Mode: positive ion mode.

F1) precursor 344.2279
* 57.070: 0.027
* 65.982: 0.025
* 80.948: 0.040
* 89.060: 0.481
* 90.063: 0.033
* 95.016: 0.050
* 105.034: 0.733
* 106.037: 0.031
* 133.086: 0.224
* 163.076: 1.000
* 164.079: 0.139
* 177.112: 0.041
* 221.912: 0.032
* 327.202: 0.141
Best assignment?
[M+NH4]+ of C14H30O8, probably heptaethylene glycol, OCCOCCOCCOCCOCCOCCOCCO. Class: Organooxygen compounds. It comes off at 290 s.
Candidates for C14H30O8 [M+NH4]+, with the chance of each: heptaethylene glycol, OCCOCCOCCOCCOCCOCCOCCO 0.89; other 0.11
Annotated peaks: 89.060 C4H9O2+ from *CCOCCO; 105.034 C7H5O+; 133.086 C6H13O3+ from *CCOCCOCCO; 163.076 C10H11O2+; 177.112 C8H17O4+ from *CCOCCOCCOCCO; 327.202 C14H31O8+

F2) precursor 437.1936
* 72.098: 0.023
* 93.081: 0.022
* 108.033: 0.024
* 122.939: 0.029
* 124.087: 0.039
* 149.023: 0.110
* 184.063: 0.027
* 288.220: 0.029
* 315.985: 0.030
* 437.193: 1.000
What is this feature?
Tentative composition C24H30NaO6+. A better scan would help confirm this. It comes off at 291 s.

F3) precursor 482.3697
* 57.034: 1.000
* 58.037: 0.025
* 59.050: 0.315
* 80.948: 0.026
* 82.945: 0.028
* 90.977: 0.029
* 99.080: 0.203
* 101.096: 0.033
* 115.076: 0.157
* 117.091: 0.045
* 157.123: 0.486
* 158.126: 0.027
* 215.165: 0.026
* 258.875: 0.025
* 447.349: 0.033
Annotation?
Ion C24H52NO8+, likely [M+NH4]+ of C24H48O8; structure open. Class: Organooxygen compounds. It comes off at 295 s.
Candidates for C24H48O8 [M+NH4]+, with the chance of each: C=CCOCC(C)OCC(C)OCC(C)OCC(C)OCC(C)OCC(C)OCC(C)O (in silico) 0.22; other 0.78
Annotated peaks: 57.034 C3H5O+; 59.050 C3H7O+; 99.080 C6H11O+; 115.076 C6H11O2+; 117.091 C6H13O2+; 157.123 C9H17O2+

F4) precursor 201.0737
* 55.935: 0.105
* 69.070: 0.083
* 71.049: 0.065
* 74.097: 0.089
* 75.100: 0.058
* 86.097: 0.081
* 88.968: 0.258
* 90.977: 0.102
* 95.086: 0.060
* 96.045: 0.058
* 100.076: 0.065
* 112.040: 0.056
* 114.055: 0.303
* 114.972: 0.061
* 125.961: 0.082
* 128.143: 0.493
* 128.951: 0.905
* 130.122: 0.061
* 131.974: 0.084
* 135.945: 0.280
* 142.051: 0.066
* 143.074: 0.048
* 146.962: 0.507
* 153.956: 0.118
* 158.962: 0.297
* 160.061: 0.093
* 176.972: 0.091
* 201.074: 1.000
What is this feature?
Reads as inorganic or metal-containing ion. It comes off at 295 s.

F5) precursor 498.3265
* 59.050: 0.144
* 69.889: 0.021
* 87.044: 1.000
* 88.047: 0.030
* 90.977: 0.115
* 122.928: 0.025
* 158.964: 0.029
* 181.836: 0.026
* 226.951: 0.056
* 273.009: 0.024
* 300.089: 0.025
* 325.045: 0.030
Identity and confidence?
Ion C23H48NO10+, likely [M+NH4]+ of C23H44O10; structure open. It comes off at 298 s.
Candidates for C23H44O10 [M+NH4]+, with the chance of each: CC(=O)OCCOCC(C)OCC(C)OCC(C)OCC(C)OCC(C)OCCOC(C)=O (in silico) 0.06; CC(COC(C)COC(C)COC(C)COC(C)COC(C)COC(C)COC=O)OC=O (in silico) 0.05; other 0.89
Annotated peaks: 59.050 C3H7O+; 87.044 C4H7O2+

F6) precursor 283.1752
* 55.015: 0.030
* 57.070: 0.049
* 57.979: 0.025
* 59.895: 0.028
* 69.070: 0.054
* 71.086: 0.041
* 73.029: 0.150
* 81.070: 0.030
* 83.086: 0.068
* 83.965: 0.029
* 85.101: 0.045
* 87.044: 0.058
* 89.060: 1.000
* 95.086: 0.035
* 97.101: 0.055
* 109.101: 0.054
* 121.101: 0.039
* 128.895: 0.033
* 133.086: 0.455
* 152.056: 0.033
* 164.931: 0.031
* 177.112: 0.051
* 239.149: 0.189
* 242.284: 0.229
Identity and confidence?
[M+H]+ of C12H26O7; best candidate, uncertain: Hexaethylene glycol, OCCOCCOCCOCCOCCOCCO. Class: Organooxygen compounds. It comes off at 300 s.
Candidates for C12H26O7 [M+H]+, with the chance of each: Hexaethylene glycol, OCCOCCOCCOCCOCCOCCO 0.57; other 0.43
Annotated peaks: 57.070 C4H9+; 69.070 C5H9+; 71.086 C5H11+; 73.029 C3H5O2+; 83.086 C6H11+; 85.101 C6H13+; 87.044 C4H7O2+; 89.060 C4H9O2+; 97.101 C7H13+; 109.101 C8H13+; 133.086 C6H13O3+; 177.112 C8H17O4+; 239.149 C10H23O6+

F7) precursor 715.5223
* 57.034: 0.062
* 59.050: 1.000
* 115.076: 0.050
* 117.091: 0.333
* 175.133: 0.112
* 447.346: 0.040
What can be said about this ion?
[M+H]+ of C36H74O13, probably PPG (12), CC(O)COC(C)COC(C)COC(C)COC(C)COC(C)COC(C)COC(C)COC(C)COC(C)COC(C)COC(C)CO. Class: Organooxygen compounds. It comes off at 301 s.
Candidates for C36H74O13 [M+H]+, with the chance of each: PPG (12), CC(O)COC(C)COC(C)COC(C)COC(C)COC(C)COC(C)COC(C)COC(C)COC(C)COC(C)COC(C)CO 0.88; other 0.12
Annotated peaks: 57.034 C3H5O+; 59.050 C3H7O+; 115.076 C6H11O2+; 117.091 C6H13O2+; 175.133 C9H19O3+

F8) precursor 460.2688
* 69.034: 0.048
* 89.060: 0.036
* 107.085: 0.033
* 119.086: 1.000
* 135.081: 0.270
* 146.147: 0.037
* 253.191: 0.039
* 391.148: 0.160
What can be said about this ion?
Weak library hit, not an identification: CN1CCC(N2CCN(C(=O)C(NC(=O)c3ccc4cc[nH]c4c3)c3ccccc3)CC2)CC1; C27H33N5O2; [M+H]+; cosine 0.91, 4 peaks. By mass alone: 119.086 C9H11+. It comes off at 302 s.

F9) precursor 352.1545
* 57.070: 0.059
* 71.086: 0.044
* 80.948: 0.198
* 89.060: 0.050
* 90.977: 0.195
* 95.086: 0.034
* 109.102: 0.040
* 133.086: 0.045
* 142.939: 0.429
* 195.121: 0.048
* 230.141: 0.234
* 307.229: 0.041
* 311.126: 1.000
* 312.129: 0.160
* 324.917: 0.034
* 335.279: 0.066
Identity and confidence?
By mass alone: 89.060 C4H9O2+, 57.070 C4H9+. It comes off at 303 s.

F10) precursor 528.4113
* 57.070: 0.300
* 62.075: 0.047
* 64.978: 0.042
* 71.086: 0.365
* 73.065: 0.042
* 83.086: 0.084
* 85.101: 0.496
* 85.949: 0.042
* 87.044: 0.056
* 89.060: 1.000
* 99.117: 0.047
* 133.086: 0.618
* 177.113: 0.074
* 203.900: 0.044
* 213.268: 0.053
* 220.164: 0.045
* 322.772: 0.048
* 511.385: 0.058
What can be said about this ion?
[M+NH4]+ of C26H54O9; a weak lead is CCCCCCCCCCOCCOCCOCCOCCOCCOCCOCCOCCO or something close to it. Class: Organooxygen compounds. It comes off at 305 s.
Candidates for C26H54O9 [M+NH4]+, with the chance of each: CCCCCCCCCCOCCOCCOCCOCCOCCOCCOCCOCCO 0.47; other 0.53
Annotated peaks: 57.070 C4H9+; 71.086 C5H11+; 73.065 C4H9O+; 83.086 C6H11+; 85.101 C6H13+; 87.044 C4H7O2+; 89.060 C4H9O2+; 99.117 C7H15+; 133.086 C6H13O3+; 177.113 C8H17O4+; 511.385 C26H55O9+

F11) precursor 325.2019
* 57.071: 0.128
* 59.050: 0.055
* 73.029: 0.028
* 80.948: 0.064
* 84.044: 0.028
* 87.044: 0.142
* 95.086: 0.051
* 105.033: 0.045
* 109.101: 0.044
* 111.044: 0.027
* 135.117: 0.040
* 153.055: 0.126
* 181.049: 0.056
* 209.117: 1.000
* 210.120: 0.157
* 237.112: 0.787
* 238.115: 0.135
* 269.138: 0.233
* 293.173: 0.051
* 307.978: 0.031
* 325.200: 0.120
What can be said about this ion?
Ion C18H29O5+, likely [M+H]+ of C18H28O5; structure open. It comes off at 306 s.
Annotated peaks: 57.071 C4H9+; 59.050 C3H7O+; 87.044 C4H7O2+; 95.086 C7H11+; 105.033 C7H5O+; 109.101 C8H13+; 135.117 C10H15+; 153.055 C8H9O3+; 181.049 C9H9O4+; 209.117 C12H17O3+; 237.112 C13H17O4+; 269.138 C14H21O5+; 293.173 C17H25O4+; 325.200 C18H29O5+ (precursor)

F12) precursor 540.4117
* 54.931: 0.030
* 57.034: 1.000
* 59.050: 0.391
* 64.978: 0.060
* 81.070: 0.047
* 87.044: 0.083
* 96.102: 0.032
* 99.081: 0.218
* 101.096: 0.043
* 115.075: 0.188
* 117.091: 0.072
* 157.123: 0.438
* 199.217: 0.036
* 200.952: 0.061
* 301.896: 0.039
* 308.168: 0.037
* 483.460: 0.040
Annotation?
Ion C27H58NO9+, likely [M+NH4]+ of C27H54O9; structure open. Class: Organooxygen compounds. It comes off at 306 s.
Candidates for C27H54O9 [M+NH4]+, with the chance of each: C=CCOCC(C)OCC(C)OCC(C)OCC(C)OCC(C)OCC(C)OCC(C)OCC(C)O (in silico) 0.19; C=CCOC(C)COC(C)COC(C)COC(C)COC(C)COC(C)COC(C)COC(C)CO (in silico) 0.03; other 0.78
Annotated peaks: 57.034 C3H5O+; 59.050 C3H7O+; 81.070 C6H9+; 87.044 C4H7O2+; 99.081 C6H11O+; 101.096 C6H13O+; 115.075 C6H11O2+; 117.091 C6H13O2+; 157.123 C9H17O2+

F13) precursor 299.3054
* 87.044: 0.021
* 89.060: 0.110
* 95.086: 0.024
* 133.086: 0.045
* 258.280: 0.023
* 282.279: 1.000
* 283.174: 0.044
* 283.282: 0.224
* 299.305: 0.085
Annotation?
Ion C18H39N2O+, likely [M+H]+ of C18H38N2O; structure open. It comes off at 307 s.
Candidates for C18H38N2O [M+H]+, with the chance of each: N-(2-aminoethyl)hexadecanamide, CCCCCCCCCCCCCCCC(=O)NCCN 0.19; CCCCCCCCCCCCCCC(=O)NCCCN (in silico) 0.08; other 0.73
Annotated peaks: 282.279 C18H36NO+; 299.305 C18H39N2O+ (precursor)

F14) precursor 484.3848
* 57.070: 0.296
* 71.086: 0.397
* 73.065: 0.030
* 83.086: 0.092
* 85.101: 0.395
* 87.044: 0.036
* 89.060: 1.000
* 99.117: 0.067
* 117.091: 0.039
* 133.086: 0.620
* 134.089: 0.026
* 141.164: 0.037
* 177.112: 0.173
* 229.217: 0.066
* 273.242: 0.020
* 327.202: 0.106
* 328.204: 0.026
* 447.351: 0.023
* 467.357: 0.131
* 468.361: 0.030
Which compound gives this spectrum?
[M+NH4]+ of C24H50O8; a weak lead is CCCCCCCCCCOCCOCCOCCOCCOCCOCCOCCO or something close to it. Class: Organooxygen compounds. It comes off at 308 s.
Candidates for C24H50O8 [M+NH4]+, with the chance of each: CCCCCCCCCCOCCOCCOCCOCCOCCOCCOCCO 0.42; other 0.58
Annotated peaks: 57.070 C4H9+; 71.086 C5H11+; 83.086 C6H11+; 85.101 C6H13+; 89.060 C4H9O2+; 99.117 C7H15+; 133.086 C6H13O3+; 177.112 C8H17O4+; 229.217 C14H29O2+; 327.202 C14H31O8+; 467.357 C24H51O8+

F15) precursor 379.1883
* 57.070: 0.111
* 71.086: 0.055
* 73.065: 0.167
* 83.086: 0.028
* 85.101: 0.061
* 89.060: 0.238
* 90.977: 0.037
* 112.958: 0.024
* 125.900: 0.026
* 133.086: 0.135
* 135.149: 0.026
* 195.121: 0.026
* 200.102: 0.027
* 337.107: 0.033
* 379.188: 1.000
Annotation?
By mass alone: 89.060 C4H9O2+, 85.101 C6H13+, 83.086 C6H11+, 71.086 C5H11+, 57.070 C4H9+. Often a marker: 89.060 (polyethylene glycol unit); isomers are possible. It comes off at 309 s.

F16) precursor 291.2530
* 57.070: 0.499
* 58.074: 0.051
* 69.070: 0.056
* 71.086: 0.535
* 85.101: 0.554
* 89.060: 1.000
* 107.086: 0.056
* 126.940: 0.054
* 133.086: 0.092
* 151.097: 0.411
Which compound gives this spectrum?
Likely 2-[2-(2-decoxyethoxy)ethoxy]ethanol, CCCCCCCCCCOCCOCCOCCO or a close isomer (C16H34O4, [M+H]+). Class: Organooxygen compounds. It comes off at 309 s.
Candidates for C16H34O4 [M+H]+, with the chance of each: 2-[2-(2-decoxyethoxy)ethoxy]ethanol, CCCCCCCCCCOCCOCCOCCO 0.72; other 0.28
Annotated peaks: 57.070 C4H9+; 69.070 C5H9+; 71.086 C5H11+; 85.101 C6H13+; 107.086 C8H11+; 151.097 C6H15O4+

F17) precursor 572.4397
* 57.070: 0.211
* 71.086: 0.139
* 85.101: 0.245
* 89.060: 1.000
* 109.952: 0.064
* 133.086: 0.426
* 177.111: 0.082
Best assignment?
[M+NH4]+ of C28H58O10; a weak lead is CCCCCCCCCCOCCOCCOCCOCCOCCOCCOCCOCCOCCO or something close to it. Class: Organooxygen compounds. It comes off at 310 s.
Candidates for C28H58O10 [M+NH4]+, with the chance of each: CCCCCCCCCCOCCOCCOCCOCCOCCOCCOCCOCCOCCO 0.39; CC(C)CCCCCCCOCCOCCOCCOCCOCCOCCOCCOCCOCCO 0.04; other 0.57
Annotated peaks: 57.070 C4H9+; 71.086 C5H11+; 85.101 C6H13+; 89.060 C4H9O2+; 133.086 C6H13O3+; 177.111 C8H17O4+

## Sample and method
Sample origin: Mus musculus
Instrument: Q Exactive
Preparation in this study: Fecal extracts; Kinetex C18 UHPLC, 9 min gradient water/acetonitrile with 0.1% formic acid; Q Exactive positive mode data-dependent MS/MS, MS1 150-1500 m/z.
Material: feces
Strain: C57BL/6N
Run type: standard
Method: C18 UHPLC, Q Exactive, positive mode
Project: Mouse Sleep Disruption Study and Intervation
